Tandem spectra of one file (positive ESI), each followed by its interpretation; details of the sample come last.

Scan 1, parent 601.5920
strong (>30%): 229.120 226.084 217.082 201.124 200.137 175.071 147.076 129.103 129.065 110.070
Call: No confident match or formula. RT 3.8 min.

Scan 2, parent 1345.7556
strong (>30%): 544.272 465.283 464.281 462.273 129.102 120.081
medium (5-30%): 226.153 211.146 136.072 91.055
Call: Fragments with one fitting formula: 120.081 C8H10N+, 91.055 C7H7+. RT 6.7 min.

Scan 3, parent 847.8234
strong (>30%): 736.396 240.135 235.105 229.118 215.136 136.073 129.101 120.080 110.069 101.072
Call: Fragments with one fitting formula: 101.072 C4H9N2O+. RT 7.0 min.

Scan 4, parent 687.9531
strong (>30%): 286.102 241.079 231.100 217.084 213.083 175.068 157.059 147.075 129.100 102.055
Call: Fragments with one fitting formula: 147.075 C5H11N2O3+, 102.055 C4H8NO2+. RT 3.9 min.

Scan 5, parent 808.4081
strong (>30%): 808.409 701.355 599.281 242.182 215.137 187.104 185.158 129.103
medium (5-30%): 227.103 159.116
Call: Fragments with one fitting formula: 159.116 C12H15+. RT 4.2 min.

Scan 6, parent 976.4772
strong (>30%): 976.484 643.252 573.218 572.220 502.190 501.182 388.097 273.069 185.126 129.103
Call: Not annotated. RT 5.5 min.

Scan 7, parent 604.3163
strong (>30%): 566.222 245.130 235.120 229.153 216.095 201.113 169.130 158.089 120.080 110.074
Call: No annotation. RT 4.9 min.

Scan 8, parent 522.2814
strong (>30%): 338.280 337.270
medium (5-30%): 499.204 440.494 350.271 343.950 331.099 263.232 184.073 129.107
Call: Ion formula probably C24H45NO9P+. Some main peaks are unassigned, so the spectrum may be mixed. RT 8.2 min.

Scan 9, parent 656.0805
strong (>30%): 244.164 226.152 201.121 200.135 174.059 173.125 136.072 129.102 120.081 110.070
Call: Fragments with one fitting formula: 120.081 C8H10N+. RT 4.8 min.

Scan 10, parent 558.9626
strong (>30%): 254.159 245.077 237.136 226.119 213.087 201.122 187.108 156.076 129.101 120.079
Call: Not annotated. RT 3.9 min.

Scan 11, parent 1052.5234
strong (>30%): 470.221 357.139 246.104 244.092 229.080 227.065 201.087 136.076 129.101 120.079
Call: Fragments with one fitting formula: 136.076 C8H10NO+. RT 7.0 min.

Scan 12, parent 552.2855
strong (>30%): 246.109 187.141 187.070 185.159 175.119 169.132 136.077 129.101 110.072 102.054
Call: Fragments with one fitting formula: 102.054 C4H8NO2+. RT 3.8 min.

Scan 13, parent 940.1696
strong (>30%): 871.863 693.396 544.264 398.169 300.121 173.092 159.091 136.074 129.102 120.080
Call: Unassigned. RT 6.9 min.

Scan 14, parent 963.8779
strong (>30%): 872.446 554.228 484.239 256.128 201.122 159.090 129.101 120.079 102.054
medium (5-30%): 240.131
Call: Fragments with one fitting formula: 102.054 C4H8NO2+. RT 6.8 min.

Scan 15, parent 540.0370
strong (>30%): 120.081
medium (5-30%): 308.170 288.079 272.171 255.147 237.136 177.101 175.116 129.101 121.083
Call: Fragments with one fitting formula: 120.081 C8H10N+. RT 4.3 min.

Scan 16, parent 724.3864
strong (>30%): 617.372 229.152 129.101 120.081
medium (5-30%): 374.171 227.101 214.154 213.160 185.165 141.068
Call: Fragments with one fitting formula: 120.081 C8H10N+. RT 6.1 min.

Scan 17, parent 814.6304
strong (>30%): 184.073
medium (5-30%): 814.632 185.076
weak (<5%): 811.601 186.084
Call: Ion C46H89NO8P+, likely [M+H]+ of C46H88NO8P; structure open. RT 13.5 min.
Fragment ions: 184.073 C5H15NO4P+; 814.632 C46H89NO8P+ (precursor)

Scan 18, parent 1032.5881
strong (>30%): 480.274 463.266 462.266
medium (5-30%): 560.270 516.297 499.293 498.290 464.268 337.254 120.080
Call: Ion formula probably C52H91N2O14S2+. What was isolated is the M+1 isotope of that ion. RT 6.0 min.

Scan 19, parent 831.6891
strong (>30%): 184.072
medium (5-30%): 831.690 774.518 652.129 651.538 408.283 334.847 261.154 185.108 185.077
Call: A weak lead: SM 42:1;O3, C47H95N2O7P, [M+H]+. RT 12.4 min.
Fragment ions: 184.072 C5H15NO4P+; 651.538 C35H76N2O6P+; 831.690 C47H96N2O7P+ (precursor)

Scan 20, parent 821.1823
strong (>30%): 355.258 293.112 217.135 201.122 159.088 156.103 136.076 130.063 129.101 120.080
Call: Fragments with one fitting formula: 136.076 C8H10NO+. RT 6.9 min.

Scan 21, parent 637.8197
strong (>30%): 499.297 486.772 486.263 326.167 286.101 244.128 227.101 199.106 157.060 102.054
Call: Fragments with one fitting formula: 102.054 C4H8NO2+. RT 3.7 min.

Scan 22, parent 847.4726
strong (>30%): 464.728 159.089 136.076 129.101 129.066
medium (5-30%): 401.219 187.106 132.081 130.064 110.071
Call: Fragments with one fitting formula: 136.076 C8H10NO+, 132.081 C9H10N+. RT 7.4 min.

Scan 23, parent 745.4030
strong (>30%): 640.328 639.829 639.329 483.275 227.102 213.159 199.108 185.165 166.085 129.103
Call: Unknown. RT 5.1 min.

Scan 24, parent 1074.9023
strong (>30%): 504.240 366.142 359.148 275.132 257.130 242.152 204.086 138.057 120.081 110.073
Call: Fragments with one fitting formula: 120.081 C8H10N+. RT 7.7 min.

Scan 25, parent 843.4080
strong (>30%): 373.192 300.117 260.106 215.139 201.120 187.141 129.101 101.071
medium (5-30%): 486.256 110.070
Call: Fragments with one fitting formula: 101.071 C4H9N2O+. RT 5.5 min.

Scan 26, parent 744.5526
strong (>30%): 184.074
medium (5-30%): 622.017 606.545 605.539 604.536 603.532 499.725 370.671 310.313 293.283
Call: Ion formula probably C41H79NO8P+. RT 12.0 min.
Fragment ions: 293.283 C20H37O+; 603.532 C39H71O4+; 606.545 C38H72NO4+

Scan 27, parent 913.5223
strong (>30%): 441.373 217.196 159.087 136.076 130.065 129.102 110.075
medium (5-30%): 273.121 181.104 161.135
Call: Fragments with one fitting formula: 130.065 C9H8N+. RT 7.2 min.

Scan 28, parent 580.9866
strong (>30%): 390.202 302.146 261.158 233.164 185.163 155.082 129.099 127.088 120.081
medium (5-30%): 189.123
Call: Fragments with one fitting formula: 120.081 C8H10N+. RT 4.0 min.

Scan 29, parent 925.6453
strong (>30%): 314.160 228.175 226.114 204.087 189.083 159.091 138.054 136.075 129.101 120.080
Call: Fragments with one fitting formula: 120.080 C8H10N+. RT 7.6 min.

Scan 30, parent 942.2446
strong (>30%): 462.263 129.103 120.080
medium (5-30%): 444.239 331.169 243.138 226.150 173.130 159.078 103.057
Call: Fragments with one fitting formula: 120.080 C8H10N+. RT 6.1 min.

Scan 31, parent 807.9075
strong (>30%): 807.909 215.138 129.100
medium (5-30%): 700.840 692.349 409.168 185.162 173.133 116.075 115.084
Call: Fragments with one fitting formula: 173.133 C13H17+. RT 4.2 min.

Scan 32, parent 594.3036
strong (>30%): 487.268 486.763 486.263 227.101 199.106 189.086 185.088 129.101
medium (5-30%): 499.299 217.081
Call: Not annotated. RT 3.6 min.

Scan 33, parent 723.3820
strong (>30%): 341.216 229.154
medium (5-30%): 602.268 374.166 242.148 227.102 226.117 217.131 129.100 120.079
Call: Unassigned. RT 6.1 min.

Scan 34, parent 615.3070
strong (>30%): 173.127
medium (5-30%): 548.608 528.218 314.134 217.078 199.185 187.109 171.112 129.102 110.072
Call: Not annotated. RT 4.4 min.

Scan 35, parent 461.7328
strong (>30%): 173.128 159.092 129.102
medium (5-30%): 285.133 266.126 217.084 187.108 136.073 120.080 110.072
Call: Fragments with one fitting formula: 120.080 C8H10N+. RT 4.3 min.

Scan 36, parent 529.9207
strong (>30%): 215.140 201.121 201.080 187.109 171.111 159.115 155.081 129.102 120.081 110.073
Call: Fragments with one fitting formula: 120.081 C8H10N+. RT 3.7 min.

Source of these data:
Source: Mus musculus
Acquired on: maXis
Preparation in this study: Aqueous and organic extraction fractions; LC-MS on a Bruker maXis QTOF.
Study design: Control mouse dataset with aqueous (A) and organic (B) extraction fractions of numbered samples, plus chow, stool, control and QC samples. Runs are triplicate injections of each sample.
Extract: aqueous
Study: Mouse dataset
Accession: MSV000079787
